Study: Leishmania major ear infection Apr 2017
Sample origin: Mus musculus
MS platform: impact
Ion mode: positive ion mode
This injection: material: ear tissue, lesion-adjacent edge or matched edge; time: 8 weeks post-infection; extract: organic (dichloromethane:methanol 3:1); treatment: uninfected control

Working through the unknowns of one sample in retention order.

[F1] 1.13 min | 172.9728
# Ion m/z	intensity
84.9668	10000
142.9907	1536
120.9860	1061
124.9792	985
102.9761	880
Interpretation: Reads as inorganic or metal-containing ion. (p = 0.80)

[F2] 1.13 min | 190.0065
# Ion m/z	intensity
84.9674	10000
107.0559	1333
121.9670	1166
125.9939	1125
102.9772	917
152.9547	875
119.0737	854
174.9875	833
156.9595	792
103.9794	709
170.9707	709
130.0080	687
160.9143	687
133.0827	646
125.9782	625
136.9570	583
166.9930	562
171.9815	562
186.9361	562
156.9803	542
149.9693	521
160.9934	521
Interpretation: Reads as inorganic or metal-containing ion. A better scan would help confirm this. (p = 0.78)

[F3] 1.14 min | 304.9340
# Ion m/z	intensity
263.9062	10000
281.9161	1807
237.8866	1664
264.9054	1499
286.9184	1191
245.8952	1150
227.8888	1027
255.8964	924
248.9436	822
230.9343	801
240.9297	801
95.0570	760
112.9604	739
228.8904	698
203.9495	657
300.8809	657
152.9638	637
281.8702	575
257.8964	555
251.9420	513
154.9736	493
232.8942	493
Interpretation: Reads as inorganic or metal-containing ion. A better scan would help confirm this. (p = 0.78)

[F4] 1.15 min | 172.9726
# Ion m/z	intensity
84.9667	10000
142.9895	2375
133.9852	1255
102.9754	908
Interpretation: Reads as inorganic or metal-containing ion. (p = 0.80)

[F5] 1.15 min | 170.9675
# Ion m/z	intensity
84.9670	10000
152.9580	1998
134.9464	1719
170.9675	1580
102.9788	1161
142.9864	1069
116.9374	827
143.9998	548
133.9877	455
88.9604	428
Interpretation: Reads as inorganic or metal-containing ion. (p = 0.80)

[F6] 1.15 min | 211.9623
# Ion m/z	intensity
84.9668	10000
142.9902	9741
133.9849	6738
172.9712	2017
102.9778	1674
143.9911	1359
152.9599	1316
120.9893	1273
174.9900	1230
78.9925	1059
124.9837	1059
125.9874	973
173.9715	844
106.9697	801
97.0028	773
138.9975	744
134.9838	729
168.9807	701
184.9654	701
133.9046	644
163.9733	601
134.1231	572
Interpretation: Reads as inorganic or metal-containing ion. (p = 0.80)

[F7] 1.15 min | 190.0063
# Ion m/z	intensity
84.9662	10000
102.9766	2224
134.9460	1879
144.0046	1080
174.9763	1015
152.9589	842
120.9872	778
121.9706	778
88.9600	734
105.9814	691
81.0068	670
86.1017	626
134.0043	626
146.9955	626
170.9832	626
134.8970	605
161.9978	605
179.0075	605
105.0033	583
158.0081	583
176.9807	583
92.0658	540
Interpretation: Reads as inorganic or metal-containing ion. A better scan would help confirm this. (p = 0.78)

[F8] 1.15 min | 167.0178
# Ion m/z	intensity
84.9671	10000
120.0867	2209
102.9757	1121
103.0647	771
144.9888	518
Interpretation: Reads as inorganic or metal-containing ion. A better scan would help confirm this. (p = 0.76)

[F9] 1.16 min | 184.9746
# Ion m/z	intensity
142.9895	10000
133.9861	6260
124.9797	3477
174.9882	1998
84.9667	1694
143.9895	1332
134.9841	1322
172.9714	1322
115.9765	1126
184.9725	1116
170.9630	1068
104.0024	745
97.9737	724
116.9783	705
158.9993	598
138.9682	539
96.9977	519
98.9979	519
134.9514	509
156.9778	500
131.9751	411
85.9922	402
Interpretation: Reads as inorganic or metal-containing ion. (p = 0.80)

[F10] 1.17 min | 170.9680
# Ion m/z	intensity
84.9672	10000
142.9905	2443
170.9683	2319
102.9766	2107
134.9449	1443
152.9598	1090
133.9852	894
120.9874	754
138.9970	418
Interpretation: Reads as inorganic or metal-containing ion. (p = 0.80)

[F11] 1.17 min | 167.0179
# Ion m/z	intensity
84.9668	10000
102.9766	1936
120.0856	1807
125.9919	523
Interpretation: Reads as inorganic or metal-containing ion. A better scan would help confirm this. (p = 0.69)

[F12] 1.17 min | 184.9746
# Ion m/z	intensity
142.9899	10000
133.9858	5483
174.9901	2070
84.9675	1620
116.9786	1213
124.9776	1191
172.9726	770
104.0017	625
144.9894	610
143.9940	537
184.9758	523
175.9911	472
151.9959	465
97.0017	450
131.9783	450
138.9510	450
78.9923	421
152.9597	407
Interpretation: Reads as inorganic or metal-containing ion. (p = 0.80)

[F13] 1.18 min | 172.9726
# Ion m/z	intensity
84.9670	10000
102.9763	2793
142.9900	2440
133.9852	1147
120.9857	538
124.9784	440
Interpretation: Reads as inorganic or metal-containing ion. (p = 0.80)

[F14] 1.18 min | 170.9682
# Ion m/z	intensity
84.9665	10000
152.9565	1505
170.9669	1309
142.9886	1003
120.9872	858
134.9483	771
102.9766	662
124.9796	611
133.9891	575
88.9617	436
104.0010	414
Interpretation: Reads as inorganic or metal-containing ion. (p = 0.80)

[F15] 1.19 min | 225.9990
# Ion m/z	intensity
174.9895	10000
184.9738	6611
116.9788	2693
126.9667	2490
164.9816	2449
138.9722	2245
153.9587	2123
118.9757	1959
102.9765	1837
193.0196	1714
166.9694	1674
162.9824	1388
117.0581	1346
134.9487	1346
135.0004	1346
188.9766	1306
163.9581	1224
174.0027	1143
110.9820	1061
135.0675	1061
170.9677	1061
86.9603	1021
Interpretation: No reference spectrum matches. Candidate ion formulas, none certain: C9H8NO2S2+ (46% of fragment height).

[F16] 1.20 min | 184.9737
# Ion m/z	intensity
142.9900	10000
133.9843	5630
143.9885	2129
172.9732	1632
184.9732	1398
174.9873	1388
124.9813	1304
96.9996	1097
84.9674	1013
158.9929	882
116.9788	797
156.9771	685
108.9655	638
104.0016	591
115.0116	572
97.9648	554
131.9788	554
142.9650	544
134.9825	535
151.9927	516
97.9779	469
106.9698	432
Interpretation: Reads as inorganic or metal-containing ion. (p = 0.80)

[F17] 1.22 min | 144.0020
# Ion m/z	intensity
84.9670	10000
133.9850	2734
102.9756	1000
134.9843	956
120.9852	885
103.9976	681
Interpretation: Reads as inorganic or metal-containing ion. (p = 0.80)

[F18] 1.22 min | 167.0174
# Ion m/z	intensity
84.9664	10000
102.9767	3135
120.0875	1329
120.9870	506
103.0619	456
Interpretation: Reads as inorganic or metal-containing ion. A better scan would help confirm this. (p = 0.76)

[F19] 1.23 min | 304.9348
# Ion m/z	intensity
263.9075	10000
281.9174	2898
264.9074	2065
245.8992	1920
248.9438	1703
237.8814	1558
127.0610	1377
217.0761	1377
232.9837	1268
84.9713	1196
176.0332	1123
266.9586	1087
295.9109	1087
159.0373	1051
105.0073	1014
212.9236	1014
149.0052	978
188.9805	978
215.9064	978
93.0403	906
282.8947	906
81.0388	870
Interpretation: Reads as inorganic or metal-containing ion. A better scan would help confirm this. (p = 0.78)

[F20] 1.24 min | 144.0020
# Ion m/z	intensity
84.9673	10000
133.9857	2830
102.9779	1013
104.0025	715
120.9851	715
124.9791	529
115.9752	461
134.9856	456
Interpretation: Reads as inorganic or metal-containing ion. (p = 0.80)

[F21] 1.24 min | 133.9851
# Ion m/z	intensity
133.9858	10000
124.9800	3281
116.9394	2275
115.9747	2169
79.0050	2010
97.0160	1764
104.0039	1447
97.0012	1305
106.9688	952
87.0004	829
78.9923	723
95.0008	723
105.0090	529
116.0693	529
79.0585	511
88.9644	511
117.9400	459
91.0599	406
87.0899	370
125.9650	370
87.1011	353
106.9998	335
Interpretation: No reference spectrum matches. No formula scored well. Losses from the precursor: H2O to 115.9747, CH3NO to 88.9644.

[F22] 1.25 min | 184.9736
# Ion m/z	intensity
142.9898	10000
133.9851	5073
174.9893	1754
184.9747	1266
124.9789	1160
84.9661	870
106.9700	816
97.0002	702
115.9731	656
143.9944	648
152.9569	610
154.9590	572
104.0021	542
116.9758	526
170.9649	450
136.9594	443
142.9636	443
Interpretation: Reads as inorganic or metal-containing ion. (p = 0.80)
